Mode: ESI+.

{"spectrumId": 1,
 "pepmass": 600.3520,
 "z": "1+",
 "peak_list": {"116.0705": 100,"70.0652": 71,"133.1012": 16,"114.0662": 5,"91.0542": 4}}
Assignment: Low-mass fragments fit 133.1012 C10H13+, 116.0705 C5H10NO2+, 70.0652 C4H8N+. Often a marker: 70.0652 (proline immonium); isomers are possible. No formula scored well. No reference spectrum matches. Eluted at 192 s.

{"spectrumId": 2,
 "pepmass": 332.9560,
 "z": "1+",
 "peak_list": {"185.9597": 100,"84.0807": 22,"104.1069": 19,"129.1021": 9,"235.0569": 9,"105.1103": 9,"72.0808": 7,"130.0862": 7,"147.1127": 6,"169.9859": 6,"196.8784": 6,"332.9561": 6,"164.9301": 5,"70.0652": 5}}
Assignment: Low-mass fragments fit 129.1021 C6H13N2O+, 104.1069 C5H14NO+, 84.0807 C5H10N+. Often a marker: 104.1069 (choline), 84.0807 (lysine or pipecolate immonium); isomers are possible. No formula scored well. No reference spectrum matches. Eluted at 17 s.

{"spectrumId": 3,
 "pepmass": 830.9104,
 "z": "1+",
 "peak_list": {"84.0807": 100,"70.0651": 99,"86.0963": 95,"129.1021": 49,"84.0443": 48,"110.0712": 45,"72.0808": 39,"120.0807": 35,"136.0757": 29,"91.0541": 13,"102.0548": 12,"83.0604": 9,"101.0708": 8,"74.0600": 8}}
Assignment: Low-mass fragments fit 86.0963 C5H12N+, 84.0807 C5H10N+, 70.0651 C4H8N+. Often a marker: 86.0963 (leucine or isoleucine immonium), 84.0807 (lysine or pipecolate immonium), 70.0651 (proline immonium); isomers are possible. No formula scored well. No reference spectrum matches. Eluted at 359 s.

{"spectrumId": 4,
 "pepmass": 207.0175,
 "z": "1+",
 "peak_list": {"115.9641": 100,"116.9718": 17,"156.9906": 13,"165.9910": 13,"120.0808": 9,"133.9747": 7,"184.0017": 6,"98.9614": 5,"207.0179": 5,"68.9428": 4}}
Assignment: Reads as inorganic or metal-containing ion. Eluted at 362 s.

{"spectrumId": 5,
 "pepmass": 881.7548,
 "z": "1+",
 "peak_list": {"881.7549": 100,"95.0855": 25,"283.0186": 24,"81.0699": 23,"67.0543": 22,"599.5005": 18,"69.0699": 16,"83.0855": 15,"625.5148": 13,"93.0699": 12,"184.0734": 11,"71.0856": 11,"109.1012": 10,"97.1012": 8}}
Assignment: Low-mass fragments fit 95.0855 C7H11+, 81.0699 C6H9+, 67.0543 C5H7+. No formula scored well. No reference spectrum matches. Eluted at 336 s.

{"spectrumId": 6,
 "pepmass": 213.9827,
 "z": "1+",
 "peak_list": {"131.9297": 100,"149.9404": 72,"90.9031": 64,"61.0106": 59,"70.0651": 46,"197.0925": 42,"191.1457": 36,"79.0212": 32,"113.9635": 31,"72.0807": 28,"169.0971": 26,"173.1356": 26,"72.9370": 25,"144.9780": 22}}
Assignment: Probably not a sample metabolite as such: iron adduct ion, FeC6H9N3Cl+. Eluted at 413 s.

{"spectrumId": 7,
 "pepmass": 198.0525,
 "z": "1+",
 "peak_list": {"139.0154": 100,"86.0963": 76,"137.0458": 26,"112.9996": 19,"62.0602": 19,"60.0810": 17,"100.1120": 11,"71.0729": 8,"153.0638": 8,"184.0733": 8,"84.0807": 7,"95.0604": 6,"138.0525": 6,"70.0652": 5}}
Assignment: [M+H-H2O]+ of C5H14NO6P; best candidate, uncertain: glycerol-3-phosphoethanolamine, NCCOP(=O)(O)OCC(O)CO. Another ion of the same compound would help confirm this. Eluted at 24 s.

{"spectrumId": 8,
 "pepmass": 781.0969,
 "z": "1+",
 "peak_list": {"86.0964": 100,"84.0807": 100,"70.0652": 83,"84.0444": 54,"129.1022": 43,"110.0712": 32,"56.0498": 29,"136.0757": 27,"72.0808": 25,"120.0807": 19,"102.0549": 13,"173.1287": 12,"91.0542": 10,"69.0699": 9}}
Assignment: Low-mass fragments fit 86.0964 C5H12N+, 84.0807 C5H10N+, 70.0652 C4H8N+. Often a marker: 86.0964 (leucine or isoleucine immonium), 84.0807 (lysine or pipecolate immonium), 70.0652 (proline immonium); isomers are possible. No formula scored well. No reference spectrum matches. Eluted at 364 s.

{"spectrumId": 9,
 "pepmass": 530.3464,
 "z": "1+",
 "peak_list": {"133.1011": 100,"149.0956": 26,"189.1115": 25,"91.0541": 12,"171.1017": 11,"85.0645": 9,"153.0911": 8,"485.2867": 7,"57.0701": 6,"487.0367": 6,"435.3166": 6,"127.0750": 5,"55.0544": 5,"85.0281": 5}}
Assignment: Main product ions: 149.0956 C10H13O+, 133.1011 C10H13+. Likely formula C31H44O6 ([M+NH4]+, ion C31H48NO6+). Likely class: Benzene and substituted derivatives. Eluted at 281 s.

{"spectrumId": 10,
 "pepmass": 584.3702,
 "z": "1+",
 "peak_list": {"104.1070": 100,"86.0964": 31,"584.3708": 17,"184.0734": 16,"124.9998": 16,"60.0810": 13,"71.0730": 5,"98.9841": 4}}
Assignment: Main product ions: 104.1070 C5H14NO+, 86.0964 C5H12N+. Best ion formula, uncertain: C31H55NO7P+. Likely class: Glycerophospholipids. Eluted at 174 s.

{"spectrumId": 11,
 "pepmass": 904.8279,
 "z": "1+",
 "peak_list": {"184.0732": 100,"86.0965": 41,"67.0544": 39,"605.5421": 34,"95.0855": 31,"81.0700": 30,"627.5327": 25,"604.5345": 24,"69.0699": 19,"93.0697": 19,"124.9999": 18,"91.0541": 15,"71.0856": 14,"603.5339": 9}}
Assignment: Low-mass fragments fit 95.0855 C7H11+, 86.0965 C5H12N+, 67.0544 C5H7+. No formula scored well. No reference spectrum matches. Eluted at 334 s.

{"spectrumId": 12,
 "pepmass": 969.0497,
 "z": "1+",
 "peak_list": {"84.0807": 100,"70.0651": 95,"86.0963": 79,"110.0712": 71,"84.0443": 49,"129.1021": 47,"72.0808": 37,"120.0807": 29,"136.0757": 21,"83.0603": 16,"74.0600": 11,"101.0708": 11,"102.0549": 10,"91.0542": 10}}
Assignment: Low-mass fragments fit 86.0963 C5H12N+, 84.0807 C5H10N+, 70.0651 C4H8N+. Often a marker: 86.0963 (leucine or isoleucine immonium), 84.0807 (lysine or pipecolate immonium), 70.0651 (proline immonium); isomers are possible. No formula scored well. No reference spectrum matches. Eluted at 360 s.

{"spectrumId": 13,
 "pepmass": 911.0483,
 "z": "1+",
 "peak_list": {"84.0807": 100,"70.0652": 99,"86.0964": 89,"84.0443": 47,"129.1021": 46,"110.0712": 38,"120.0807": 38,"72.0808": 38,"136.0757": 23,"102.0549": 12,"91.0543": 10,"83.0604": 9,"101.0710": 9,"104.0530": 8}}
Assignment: Low-mass fragments fit 86.0964 C5H12N+, 84.0807 C5H10N+, 70.0652 C4H8N+. Often a marker: 86.0964 (leucine or isoleucine immonium), 84.0807 (lysine or pipecolate immonium), 70.0652 (proline immonium); isomers are possible. No formula scored well. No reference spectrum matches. Eluted at 355 s.

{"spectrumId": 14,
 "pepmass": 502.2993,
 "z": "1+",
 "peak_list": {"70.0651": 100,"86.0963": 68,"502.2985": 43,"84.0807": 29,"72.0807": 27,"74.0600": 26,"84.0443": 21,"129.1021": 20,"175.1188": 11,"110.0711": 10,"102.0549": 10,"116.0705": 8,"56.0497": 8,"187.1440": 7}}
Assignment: Best ion formula, uncertain: C21H40N7O7+. Another ion of the same compound would help confirm this. Eluted at 131 s.

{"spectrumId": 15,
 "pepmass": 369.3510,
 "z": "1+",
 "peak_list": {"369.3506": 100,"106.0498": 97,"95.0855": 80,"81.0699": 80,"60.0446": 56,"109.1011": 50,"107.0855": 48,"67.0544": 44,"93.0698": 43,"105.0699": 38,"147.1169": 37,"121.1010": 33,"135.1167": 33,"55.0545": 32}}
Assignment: Main product ions: 95.0855 C7H11+, 81.0699 C6H9+. Composition C27H45+; not identified further. Likely class: Steroids and steroid derivatives. Eluted at 182 s.

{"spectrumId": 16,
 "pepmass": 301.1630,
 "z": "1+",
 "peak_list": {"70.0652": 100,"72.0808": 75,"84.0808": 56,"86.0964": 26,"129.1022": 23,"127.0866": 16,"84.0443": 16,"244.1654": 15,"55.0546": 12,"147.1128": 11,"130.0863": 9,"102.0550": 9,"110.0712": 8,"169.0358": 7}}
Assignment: Low-mass fragments fit 84.0808 C5H10N+, 72.0808 C4H10N+, 70.0652 C4H8N+. Often a marker: 84.0808 (lysine or pipecolate immonium), 70.0652 (proline immonium); isomers are possible. No formula scored well. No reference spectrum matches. Eluted at 35 s.

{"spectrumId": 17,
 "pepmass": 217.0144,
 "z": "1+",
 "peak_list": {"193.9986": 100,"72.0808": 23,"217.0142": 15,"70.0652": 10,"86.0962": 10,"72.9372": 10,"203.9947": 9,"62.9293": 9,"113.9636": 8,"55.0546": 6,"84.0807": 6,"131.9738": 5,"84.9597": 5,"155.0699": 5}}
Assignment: Probably not a sample metabolite as such: iron adduct ion, FeC5H11N3O3+. Eluted at 394 s.

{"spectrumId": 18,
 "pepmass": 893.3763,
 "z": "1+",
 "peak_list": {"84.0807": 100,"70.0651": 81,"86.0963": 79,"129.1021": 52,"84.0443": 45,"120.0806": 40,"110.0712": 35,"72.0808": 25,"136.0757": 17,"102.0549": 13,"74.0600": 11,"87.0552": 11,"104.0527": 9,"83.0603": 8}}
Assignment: Low-mass fragments fit 86.0963 C5H12N+, 84.0807 C5H10N+, 70.0651 C4H8N+. Often a marker: 86.0963 (leucine or isoleucine immonium), 84.0807 (lysine or pipecolate immonium), 70.0651 (proline immonium); isomers are possible. No formula scored well. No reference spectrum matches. Eluted at 363 s.

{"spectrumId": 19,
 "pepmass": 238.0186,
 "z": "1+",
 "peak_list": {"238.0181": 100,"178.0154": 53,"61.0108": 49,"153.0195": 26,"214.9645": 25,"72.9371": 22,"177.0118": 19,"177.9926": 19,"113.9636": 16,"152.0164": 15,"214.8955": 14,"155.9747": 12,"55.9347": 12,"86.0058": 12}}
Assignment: Composition C10H9N2OS2+; not identified further. What was isolated is the M+1 isotope of that ion. Eluted at 400 s.

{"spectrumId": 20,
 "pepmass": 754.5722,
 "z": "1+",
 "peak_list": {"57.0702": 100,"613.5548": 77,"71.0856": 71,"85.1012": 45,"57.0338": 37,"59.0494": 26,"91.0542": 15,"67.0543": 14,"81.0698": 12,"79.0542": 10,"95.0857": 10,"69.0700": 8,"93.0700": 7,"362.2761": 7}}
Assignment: Neutral losses: C2H8NO4P to 613.5548. Peaks explained: 613.5548 C41H73O3+, 71.0856 C5H11+, 57.0702 C4H9+. Best ion formula, uncertain: C43H81NO7P+. Likely class: Glycerophospholipids. Eluted at 216 s.

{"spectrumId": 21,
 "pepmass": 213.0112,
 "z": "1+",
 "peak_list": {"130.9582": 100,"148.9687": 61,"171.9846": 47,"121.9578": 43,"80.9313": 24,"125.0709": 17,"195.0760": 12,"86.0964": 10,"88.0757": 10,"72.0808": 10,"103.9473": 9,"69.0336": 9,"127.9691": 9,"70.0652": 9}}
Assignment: No formula scored well. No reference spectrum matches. Eluted at 349 s.

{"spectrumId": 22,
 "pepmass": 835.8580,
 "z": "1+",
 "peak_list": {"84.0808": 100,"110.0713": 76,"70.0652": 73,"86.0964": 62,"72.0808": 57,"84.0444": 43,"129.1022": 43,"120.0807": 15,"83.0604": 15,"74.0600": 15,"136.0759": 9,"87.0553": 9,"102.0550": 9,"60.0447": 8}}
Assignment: Low-mass fragments fit 110.0713 C5H8N3+, 84.0808 C5H10N+, 70.0652 C4H8N+. Often a marker: 110.0713 (histidine immonium), 84.0808 (lysine or pipecolate immonium), 70.0652 (proline immonium); isomers are possible. No formula scored well. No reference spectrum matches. Eluted at 375 s.

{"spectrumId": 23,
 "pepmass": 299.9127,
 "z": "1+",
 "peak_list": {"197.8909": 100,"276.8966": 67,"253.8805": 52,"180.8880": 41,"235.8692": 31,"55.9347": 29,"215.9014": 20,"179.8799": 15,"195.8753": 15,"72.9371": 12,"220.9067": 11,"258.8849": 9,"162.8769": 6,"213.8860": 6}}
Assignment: Reads as inorganic or metal-containing ion. Eluted at 382 s.

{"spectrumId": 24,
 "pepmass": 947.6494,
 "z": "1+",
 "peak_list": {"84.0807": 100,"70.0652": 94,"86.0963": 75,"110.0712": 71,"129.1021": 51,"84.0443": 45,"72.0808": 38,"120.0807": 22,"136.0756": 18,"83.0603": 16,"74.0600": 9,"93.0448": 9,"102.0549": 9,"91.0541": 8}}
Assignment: Low-mass fragments fit 86.0963 C5H12N+, 84.0807 C5H10N+, 70.0652 C4H8N+. Often a marker: 86.0963 (leucine or isoleucine immonium), 84.0807 (lysine or pipecolate immonium), 70.0652 (proline immonium); isomers are possible. No formula scored well. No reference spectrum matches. Eluted at 364 s.

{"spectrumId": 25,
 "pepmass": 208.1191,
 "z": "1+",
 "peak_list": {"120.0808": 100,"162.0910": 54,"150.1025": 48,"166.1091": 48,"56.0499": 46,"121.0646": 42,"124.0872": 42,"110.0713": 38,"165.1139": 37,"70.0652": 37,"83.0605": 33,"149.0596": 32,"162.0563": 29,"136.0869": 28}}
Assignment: Neutral losses: C2H2O to 166.1091, HNCO to 165.1139. Low-mass fragments fit 150.1025 C8H12N3+, 124.0872 C6H10N3+, 56.0499 C3H6N+. No formula scored well. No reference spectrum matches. Eluted at 219 s.

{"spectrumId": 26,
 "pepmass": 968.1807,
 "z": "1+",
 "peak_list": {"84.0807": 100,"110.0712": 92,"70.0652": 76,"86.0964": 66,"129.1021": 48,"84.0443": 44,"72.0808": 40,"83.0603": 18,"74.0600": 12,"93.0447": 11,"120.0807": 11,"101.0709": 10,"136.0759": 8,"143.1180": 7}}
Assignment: Low-mass fragments fit 110.0712 C5H8N3+, 84.0807 C5H10N+, 70.0652 C4H8N+. Often a marker: 110.0712 (histidine immonium), 84.0807 (lysine or pipecolate immonium), 70.0652 (proline immonium); isomers are possible. No formula scored well. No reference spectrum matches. Eluted at 367 s.

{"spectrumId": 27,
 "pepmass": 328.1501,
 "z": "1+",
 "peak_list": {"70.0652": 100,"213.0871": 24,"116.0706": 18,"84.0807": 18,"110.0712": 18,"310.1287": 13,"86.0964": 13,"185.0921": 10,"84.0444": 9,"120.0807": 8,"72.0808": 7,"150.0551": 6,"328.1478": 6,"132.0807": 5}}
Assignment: Main product ions: 213.0871 C9H13N2O4+, 116.0706 C5H10NO2+, 110.0712 C5H8N3+, 86.0964 C5H12N+, 84.0807 C5H10N+, 70.0652 C4H8N+. [M+H]+ of C14H21N3O6; a weak lead is Pro-Asp-Pro, O=C(O)CC(NC(=O)C1CCCN1)C(=O)N1CCCC1C(=O)O or something close to it. Eluted at 48 s.
Possible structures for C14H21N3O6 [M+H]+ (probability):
- Pro-Asp-Pro, O=C(O)CC(NC(=O)C1CCCN1)C(=O)N1CCCC1C(=O)O, p=58%
- other, p=42%

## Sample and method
Organism or sample type: Mus musculus
Acquired on: Q Exactive
Study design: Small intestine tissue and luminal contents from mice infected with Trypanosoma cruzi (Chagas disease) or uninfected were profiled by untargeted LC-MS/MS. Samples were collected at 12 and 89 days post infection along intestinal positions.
This injection: distance from anus: 25 cm; setting: jejunum; method: C8 reverse phase, positive mode, Q Exactive ddMS2; material: small intestine tissue; treatment: Trypanosoma cruzi infection; time: 12 days post infection; health: Chagas disease
Title: Mice GIMap Small-Intestine Positive
